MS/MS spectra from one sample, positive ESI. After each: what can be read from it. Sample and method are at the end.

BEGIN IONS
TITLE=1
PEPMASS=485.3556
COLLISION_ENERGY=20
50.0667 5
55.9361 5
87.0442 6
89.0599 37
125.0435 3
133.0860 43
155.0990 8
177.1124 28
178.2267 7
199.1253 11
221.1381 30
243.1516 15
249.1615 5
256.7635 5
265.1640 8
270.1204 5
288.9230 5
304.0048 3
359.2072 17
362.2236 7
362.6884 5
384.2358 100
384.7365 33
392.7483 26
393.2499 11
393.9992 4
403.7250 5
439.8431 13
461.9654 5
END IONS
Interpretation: Small ions: 133.0860 C6H13O3+, 89.0599 C4H9O2+, 87.0442 C4H7O2+. Often a marker: 133.0860 (polyethylene glycol unit), 89.0599 (polyethylene glycol unit); isomers are possible.

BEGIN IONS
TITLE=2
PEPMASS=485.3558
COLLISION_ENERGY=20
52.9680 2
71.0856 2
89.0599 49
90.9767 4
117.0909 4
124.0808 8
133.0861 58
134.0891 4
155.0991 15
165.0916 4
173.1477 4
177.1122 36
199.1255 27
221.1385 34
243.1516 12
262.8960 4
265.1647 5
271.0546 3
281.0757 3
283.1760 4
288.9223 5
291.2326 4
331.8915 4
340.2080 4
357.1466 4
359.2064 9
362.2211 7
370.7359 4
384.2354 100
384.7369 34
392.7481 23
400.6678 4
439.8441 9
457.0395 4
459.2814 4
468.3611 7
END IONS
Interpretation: Small ions: 133.0861 C6H13O3+, 89.0599 C4H9O2+. Often a marker: 133.0861 (polyethylene glycol unit), 89.0599 (polyethylene glycol unit); isomers are possible.

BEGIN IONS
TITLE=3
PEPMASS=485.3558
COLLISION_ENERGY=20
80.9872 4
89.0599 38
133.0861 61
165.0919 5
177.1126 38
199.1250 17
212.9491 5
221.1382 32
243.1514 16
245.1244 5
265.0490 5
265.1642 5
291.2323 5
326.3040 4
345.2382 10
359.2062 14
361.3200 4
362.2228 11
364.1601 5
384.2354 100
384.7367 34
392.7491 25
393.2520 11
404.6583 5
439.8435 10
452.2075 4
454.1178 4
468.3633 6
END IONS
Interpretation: Small ions: 133.0861 C6H13O3+, 89.0599 C4H9O2+. Often a marker: 133.0861 (polyethylene glycol unit), 89.0599 (polyethylene glycol unit); isomers are possible.

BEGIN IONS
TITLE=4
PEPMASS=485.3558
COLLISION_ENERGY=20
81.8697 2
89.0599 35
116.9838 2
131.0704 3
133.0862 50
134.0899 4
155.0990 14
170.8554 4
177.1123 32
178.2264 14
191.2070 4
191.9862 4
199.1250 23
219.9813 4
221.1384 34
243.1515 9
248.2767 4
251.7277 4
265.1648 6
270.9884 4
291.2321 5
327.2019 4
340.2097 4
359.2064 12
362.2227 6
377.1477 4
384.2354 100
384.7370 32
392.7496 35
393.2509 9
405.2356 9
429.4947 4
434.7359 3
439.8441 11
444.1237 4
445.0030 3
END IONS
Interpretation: Small ions: 133.0862 C6H13O3+, 89.0599 C4H9O2+. Often a marker: 133.0862 (polyethylene glycol unit), 89.0599 (polyethylene glycol unit); isomers are possible.

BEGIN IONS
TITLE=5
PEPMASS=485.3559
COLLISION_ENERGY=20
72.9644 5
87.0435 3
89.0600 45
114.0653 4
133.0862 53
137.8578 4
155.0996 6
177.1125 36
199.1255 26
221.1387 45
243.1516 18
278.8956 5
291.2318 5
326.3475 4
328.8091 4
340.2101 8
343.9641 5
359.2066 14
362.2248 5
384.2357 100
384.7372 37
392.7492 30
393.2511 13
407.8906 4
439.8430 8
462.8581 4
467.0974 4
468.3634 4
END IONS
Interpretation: Small ions: 133.0862 C6H13O3+, 89.0600 C4H9O2+. Often a marker: 133.0862 (polyethylene glycol unit), 89.0600 (polyethylene glycol unit); isomers are possible.

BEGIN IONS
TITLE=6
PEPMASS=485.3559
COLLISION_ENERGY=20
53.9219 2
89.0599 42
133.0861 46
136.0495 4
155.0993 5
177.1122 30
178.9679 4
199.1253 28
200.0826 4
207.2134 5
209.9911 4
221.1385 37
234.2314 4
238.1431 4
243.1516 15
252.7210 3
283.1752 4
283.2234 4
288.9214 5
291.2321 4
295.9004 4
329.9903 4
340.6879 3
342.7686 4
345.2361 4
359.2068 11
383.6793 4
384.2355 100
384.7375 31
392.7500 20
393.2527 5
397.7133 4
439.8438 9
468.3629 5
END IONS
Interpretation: Small ions: 133.0861 C6H13O3+, 89.0599 C4H9O2+. Often a marker: 133.0861 (polyethylene glycol unit), 89.0599 (polyethylene glycol unit); isomers are possible.

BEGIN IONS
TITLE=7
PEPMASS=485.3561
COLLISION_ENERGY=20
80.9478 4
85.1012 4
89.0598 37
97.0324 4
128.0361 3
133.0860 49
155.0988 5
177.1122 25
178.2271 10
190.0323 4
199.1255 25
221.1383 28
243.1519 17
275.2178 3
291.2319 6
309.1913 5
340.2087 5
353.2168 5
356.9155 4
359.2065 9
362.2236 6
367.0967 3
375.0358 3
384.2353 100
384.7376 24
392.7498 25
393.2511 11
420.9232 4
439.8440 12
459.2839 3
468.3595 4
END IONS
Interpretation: Small ions: 133.0860 C6H13O3+, 89.0598 C4H9O2+. Often a marker: 133.0860 (polyethylene glycol unit), 89.0598 (polyethylene glycol unit); isomers are possible.

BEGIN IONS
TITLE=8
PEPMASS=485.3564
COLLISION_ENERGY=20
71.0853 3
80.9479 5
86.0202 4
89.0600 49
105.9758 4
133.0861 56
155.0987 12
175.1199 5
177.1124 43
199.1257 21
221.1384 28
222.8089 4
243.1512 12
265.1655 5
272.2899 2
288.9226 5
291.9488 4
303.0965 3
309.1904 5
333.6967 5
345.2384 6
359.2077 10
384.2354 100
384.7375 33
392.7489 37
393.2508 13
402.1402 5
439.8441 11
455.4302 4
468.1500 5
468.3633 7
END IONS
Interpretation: Small ions: 133.0861 C6H13O3+, 89.0600 C4H9O2+. Often a marker: 133.0861 (polyethylene glycol unit), 89.0600 (polyethylene glycol unit); isomers are possible.

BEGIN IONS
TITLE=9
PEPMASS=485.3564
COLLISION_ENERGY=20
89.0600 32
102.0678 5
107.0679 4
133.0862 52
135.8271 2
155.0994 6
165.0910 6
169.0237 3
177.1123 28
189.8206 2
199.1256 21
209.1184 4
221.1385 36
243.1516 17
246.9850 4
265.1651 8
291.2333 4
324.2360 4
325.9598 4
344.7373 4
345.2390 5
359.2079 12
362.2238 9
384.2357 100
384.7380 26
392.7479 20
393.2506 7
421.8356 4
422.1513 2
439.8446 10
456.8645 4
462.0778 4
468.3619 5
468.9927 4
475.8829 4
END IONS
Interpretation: Small ions: 133.0862 C6H13O3+, 89.0600 C4H9O2+. Often a marker: 133.0862 (polyethylene glycol unit), 89.0600 (polyethylene glycol unit); isomers are possible.

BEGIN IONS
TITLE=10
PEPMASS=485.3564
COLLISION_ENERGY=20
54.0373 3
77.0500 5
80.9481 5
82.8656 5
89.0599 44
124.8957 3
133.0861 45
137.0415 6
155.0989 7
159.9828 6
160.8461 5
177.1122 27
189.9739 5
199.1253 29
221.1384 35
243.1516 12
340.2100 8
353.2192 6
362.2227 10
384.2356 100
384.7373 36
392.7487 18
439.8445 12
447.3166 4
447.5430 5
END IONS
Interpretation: Small ions: 133.0861 C6H13O3+, 89.0599 C4H9O2+. Often a marker: 133.0861 (polyethylene glycol unit), 89.0599 (polyethylene glycol unit); isomers are possible.

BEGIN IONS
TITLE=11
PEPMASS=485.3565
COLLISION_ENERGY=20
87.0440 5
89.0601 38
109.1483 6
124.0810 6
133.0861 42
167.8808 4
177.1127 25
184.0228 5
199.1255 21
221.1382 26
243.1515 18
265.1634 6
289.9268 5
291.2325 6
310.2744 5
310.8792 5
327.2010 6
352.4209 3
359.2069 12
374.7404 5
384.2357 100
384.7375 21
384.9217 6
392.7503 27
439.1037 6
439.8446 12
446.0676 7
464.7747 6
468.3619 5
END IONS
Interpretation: Small ions: 133.0861 C6H13O3+, 89.0601 C4H9O2+, 87.0440 C4H7O2+. Often a marker: 133.0861 (polyethylene glycol unit), 89.0601 (polyethylene glycol unit); isomers are possible.

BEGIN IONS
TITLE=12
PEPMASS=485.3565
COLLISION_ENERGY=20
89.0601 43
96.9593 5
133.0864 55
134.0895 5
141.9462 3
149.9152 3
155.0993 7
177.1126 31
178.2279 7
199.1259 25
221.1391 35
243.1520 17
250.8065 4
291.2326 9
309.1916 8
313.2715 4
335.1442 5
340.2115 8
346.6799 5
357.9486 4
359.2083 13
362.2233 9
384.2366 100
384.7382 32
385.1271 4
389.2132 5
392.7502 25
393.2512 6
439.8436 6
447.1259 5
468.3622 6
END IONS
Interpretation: Small ions: 133.0864 C6H13O3+, 89.0601 C4H9O2+. Often a marker: 133.0864 (polyethylene glycol unit), 89.0601 (polyethylene glycol unit); isomers are possible.

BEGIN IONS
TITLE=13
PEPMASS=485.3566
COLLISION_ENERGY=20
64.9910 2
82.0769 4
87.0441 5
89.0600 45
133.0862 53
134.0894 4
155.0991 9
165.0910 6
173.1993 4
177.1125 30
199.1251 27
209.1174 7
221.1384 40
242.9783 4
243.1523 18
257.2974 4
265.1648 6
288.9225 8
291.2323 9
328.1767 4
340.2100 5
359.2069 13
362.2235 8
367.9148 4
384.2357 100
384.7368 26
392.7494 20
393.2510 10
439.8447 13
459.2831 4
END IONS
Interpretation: Small ions: 133.0862 C6H13O3+, 89.0600 C4H9O2+, 87.0441 C4H7O2+. Often a marker: 133.0862 (polyethylene glycol unit), 89.0600 (polyethylene glycol unit); isomers are possible.

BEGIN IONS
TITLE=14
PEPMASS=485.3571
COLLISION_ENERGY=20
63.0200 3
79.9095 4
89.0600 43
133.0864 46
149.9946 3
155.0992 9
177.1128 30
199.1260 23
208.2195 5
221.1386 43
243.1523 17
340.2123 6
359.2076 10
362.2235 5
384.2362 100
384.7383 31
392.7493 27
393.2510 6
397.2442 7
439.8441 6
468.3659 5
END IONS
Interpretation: Small ions: 133.0864 C6H13O3+, 89.0600 C4H9O2+. Often a marker: 133.0864 (polyethylene glycol unit), 89.0600 (polyethylene glycol unit); isomers are possible.

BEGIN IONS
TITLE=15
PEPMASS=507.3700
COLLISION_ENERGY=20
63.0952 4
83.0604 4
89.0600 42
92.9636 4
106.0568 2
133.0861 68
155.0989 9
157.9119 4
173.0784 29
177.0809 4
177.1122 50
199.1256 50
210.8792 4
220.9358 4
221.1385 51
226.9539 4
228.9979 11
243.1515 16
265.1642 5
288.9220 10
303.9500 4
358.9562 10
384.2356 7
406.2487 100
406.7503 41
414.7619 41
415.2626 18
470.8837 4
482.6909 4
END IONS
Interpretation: Small ions: 133.0861 C6H13O3+, 89.0600 C4H9O2+. Often a marker: 133.0861 (polyethylene glycol unit), 89.0600 (polyethylene glycol unit); isomers are possible.

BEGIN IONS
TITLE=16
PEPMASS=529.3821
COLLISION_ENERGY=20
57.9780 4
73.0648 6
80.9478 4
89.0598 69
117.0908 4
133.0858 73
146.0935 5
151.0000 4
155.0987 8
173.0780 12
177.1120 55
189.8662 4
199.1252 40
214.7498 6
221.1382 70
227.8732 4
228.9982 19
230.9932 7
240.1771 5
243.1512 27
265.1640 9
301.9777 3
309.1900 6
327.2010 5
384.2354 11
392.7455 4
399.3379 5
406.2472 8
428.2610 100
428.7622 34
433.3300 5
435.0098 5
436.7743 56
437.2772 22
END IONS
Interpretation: Small ions: 133.0858 C6H13O3+, 89.0598 C4H9O2+, 73.0648 C4H9O+. Often a marker: 133.0858 (polyethylene glycol unit), 89.0598 (polyethylene glycol unit); isomers are possible.

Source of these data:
Species named by the depositors: Homo sapiens
Study: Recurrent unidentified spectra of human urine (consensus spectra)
